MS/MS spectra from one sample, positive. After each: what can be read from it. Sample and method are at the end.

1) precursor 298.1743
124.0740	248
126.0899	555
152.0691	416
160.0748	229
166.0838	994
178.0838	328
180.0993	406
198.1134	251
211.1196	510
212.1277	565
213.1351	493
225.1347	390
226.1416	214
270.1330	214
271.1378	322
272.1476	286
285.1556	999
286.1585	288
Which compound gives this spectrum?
Unassigned. tR 5.4 min.

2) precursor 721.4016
133.0855	178
137.0590	41	C8H9O2+
177.1126	79
180.1026	70	C10H14NO2+
305.1598	50	C15H21N4O3+
349.1792	54	C23H25O3+
375.1966	42	C25H27O3+
393.2051	48
398.1636	52	C28H20N3+
437.2346	40
481.2636	52	C35H33N2+
525.2860	53
569.3167	36	C39H41N2O2+
718.3863	164
718.8874	158
719.3924	96
719.8920	49
721.3929	999	C43H53N4O6+ (precursor)
Identity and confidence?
Ion formula probably C43H53N4O6+. A better scan would help confirm this. Estimated probability 0.71. tR 5.1 min.

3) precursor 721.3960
133.0857	521
137.0595	123	C8H9O2+
155.0702	130	C8H11O3+
175.0960	91
177.1113	177
180.1034	234
199.0946	85
221.1414	95
287.1458	122
349.1832	84	C17H25N4O4+
437.2314	79
473.2197	82
481.2577	81
525.2910	138
718.3826	183
718.8860	155
719.3831	111
721.3914	999	C43H53N4O6+ (precursor)
Identity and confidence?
Ion formula probably C43H53N4O6+. A better scan would help confirm this. Estimated probability 0.71. tR 5.1 min.

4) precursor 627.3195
102.0660	232	C3H8N3O+
126.0886	176
133.0836	407
150.0891	763
166.0654	225
168.0446	246
168.1001	135
177.1098	202
180.1008	487	C10H14NO2+
210.0558	495	C13H8NO2+
233.1629	219	C14H21N2O+
275.1718	999	C11H23N4O4+
276.1762	175
291.1505	115
293.1805	613
335.1379	746
336.1414	209
627.3119	165
Identity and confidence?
Likely formula C33H46N4O6S ([M+H]+, ion C33H47N4O6S+). Estimated probability 0.76. tR 6.6 min.

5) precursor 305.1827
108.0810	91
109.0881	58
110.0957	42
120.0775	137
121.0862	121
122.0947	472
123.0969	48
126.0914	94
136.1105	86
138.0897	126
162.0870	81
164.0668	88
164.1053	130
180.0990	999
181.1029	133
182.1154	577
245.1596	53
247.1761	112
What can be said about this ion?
Low-mass fragments fit 121.0862 C5H13O3+, 108.0810 C7H10N+. tR 5.7 min.

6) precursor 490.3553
121.0653	61	C8H9O+
161.0961	68	C11H13O+
161.1325	192	C12H17+
165.0911	61	C10H13O2+
178.1228	46	C11H16NO+
255.2114	213	C19H27+
273.2225	520	C19H29O+
274.2256	99
383.2957	314	C26H39O2+
384.2990	101
412.3230	308	C27H42NO2+ (C2H6O3 lost)
413.3251	90
430.3346	999
431.3373	321
432.3389	48
472.3439	149	C29H46NO4+ (H2O lost)
473.3476	48
490.3553	444	C29H48NO5+ (precursor)
Identity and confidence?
Ion formula probably C29H48NO5+. A better scan would help confirm this. Estimated probability 0.81. tR 6.2 min.

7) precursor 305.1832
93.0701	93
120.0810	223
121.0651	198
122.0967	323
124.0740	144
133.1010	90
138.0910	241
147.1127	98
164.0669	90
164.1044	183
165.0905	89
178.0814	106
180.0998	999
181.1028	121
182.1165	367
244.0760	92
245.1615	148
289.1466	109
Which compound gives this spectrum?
Losses from the precursor: C2H4O2 to 245.1615. Low-mass fragments fit 133.1010 C10H13+, 122.0967 C8H12N+, 120.0810 C8H10N+, 93.0701 C7H9+. Often a marker: 120.0810 (phenylalanine immonium); isomers are possible. tR 5.7 min.

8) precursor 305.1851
95.0836	66
108.0814	166	C7H10N+
110.0977	68
120.0814	175	C8H10N+
121.0899	222
122.0962	91
124.0765	122	C7H10NO+
126.0924	110	C7H12NO+
134.0951	98	C9H12N+
136.0763	115	C8H10NO+
138.0892	270
152.0700	167	C8H10NO2+
162.0905	137	C10H12NO+
166.0851	117	C9H12NO2+
180.1014	999	C10H14NO2+
181.1043	105
194.0829	84
245.1632	151	C15H21N2O+ (C2H4O2 lost)
What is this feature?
Likely formula C17H24N2O3 ([M+H]+, ion C17H25N2O3+). A better scan would help confirm this. Estimated probability 0.71. tR 5.1 min.

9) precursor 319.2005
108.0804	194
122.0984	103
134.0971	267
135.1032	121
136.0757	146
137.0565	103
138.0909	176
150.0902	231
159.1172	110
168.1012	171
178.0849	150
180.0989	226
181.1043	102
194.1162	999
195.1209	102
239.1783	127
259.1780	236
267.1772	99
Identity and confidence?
Tentative formulas, best first: C18H27N2O3+, score 0.39. Losses from the precursor: C2H4O2 to 259.1780. Low-mass fragments fit 159.1172 C12H15+, 134.0971 C9H12N+, 108.0804 C7H10N+. tR 5.1 min.

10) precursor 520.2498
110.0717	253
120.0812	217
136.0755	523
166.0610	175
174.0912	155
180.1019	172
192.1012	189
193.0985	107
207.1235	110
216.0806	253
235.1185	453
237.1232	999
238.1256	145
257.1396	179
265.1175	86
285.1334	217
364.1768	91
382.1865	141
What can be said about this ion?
Tentative formulas, best first: C22H38N3O11+, score 0.11. Low-mass fragments fit 120.0812 C8H10N+. Often a marker: 120.0812 (phenylalanine immonium); isomers are possible. tR 5.1 min.

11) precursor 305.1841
105.0684	54	C8H9+
107.0749	68
108.0796	51	C7H10N+
110.0993	59
120.0818	62	C8H10N+
122.0960	656	C8H12N+
123.0988	60
126.0884	119
136.1102	86
138.0917	81	C8H12NO+
164.0692	79	C9H10NO2+
164.1057	136	C10H14NO+
165.0844	45
180.1007	364	C10H14NO2+
181.1046	51
182.1166	999	C10H16NO2+
183.1187	87
247.1777	208	C15H23N2O+ (C2H2O2 lost)
Annotation?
Ion formula probably C17H25N2O3+. This spectrum alone may not be enough to confirm it. Estimated probability 0.58. tR 6.1 min.
Candidates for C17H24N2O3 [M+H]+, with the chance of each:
  CC(NC(Cc1ccccc1)C(=O)O)C(=O)NC1CCCC1 (in silico): 0.10
  something else: 0.90

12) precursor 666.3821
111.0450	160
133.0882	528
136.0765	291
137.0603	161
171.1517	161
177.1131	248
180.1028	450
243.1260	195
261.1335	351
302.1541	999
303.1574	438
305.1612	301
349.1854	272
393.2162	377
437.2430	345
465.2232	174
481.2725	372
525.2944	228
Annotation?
Low-mass fragments fit 136.0765 C8H10NO+, 111.0450 C6H7O2+. Often a marker: 136.0765 (tyrosine immonium); isomers are possible. tR 5.0 min.

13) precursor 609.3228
120.0804	25
124.0751	69	C7H10NO+
168.1006	24
180.0999	999
181.1038	114
182.0791	29
301.1494	42	C12H21N4O5+
302.1527	25
303.1674	512
304.1718	112
305.1765	34
315.1291	48	C12H19N4O6+
316.1336	24
317.1469	269
318.1481	72
347.1571	54
484.2410	32
593.3305	28
Identity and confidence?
Likely formula C33H44N4O7 ([M+H]+, ion C33H45N4O7+). Likely class: Tetrapyrroles and derivatives. Estimated probability 0.84. tR 5.7 min.
Candidates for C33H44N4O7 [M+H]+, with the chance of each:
  CCC1=C(C)C(Cc2[nH]c(Cc3[nH]c(CC4NC(=O)C(C)=C4CCO)c(C)c3CCC(=O)O)c(CCC(=O)O)c2C)NC1=O: 0.30
  CC=C1C(=O)NC(Cc2[nH]c(Cc3[nH]c(=CC4NC(=O)C(C)C4CC)c(=CO)c3CCC(=O)O)c(CCC(=O)O)c2C)C1C: 0.04
  CCC1C(=O)NC(Cc2[nH]c(Cc3[nH]c(C=C4NC(=O)C(C)C4CC)c(C)c3CCC(=O)O)c(CCC(=O)O)c2C)C1=CO: 0.04
  something else: 0.62

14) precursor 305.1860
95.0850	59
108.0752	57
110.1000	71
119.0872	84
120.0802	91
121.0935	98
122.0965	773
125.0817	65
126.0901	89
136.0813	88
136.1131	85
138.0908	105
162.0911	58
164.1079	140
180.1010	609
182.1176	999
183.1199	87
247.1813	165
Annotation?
Tentative formulas, best first: C17H25N2O3+, score 0.56. Top candidate: [M+H]+ of C17H24N2O3. Under C17H25N2O3+: peaks explained: 247.1813 C15H23N2O+, 182.1176 C10H16NO2+, 180.1010 C10H14NO2+, 164.1079 C10H14NO+, 162.0911 C10H12NO+, 138.0908 C8H12NO+, 136.1131 C9H14N+, 126.0901 C7H12NO+, 122.0965 C8H12N+, 120.0802 C8H10N+, 95.0850 C7H11+. tR 6.2 min.

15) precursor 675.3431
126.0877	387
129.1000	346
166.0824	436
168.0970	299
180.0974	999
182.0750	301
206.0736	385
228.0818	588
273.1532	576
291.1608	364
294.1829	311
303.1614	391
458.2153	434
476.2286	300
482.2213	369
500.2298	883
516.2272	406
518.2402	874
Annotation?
No annotation. tR 5.5 min.

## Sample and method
Organisms in the study include: Homo sapiens, Rattus norvegicus
Mass spectrometer: maXis
Preparation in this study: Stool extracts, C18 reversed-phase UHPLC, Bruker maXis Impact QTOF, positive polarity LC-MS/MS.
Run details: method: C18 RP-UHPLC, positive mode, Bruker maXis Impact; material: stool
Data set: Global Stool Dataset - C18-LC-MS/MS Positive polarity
Tags: Stool
Accession: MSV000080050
